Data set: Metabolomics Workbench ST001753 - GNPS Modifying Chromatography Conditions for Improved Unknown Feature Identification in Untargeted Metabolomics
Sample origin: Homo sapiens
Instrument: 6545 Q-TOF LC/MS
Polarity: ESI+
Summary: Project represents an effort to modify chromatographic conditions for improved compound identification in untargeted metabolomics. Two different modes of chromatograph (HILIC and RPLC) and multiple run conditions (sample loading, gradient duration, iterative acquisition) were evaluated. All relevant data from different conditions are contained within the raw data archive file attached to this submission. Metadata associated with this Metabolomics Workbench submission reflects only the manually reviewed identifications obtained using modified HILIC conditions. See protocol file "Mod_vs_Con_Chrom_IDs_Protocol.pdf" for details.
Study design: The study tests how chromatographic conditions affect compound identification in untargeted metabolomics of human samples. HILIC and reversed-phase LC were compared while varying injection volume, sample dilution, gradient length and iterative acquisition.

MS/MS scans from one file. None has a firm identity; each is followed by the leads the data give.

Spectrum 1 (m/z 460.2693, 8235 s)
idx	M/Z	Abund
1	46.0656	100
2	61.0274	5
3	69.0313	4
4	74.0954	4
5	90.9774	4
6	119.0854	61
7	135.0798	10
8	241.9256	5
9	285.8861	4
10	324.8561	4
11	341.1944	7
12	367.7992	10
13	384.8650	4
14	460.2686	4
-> By mass alone: 119.0854 C9H11+, 46.0656 C2H8N+. Ranked ion formulas (unconfirmed): C26H38NO6+ (score 0.44, explains 54%). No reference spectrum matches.

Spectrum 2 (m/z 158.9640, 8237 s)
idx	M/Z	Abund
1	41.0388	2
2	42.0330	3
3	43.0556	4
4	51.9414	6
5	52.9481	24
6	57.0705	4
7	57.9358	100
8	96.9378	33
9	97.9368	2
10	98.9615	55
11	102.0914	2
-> Likely inorganic or metal-containing ion.

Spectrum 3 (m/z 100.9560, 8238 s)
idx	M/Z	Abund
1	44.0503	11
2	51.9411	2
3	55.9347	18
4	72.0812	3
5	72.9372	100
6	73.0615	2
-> Likely inorganic or metal-containing ion.
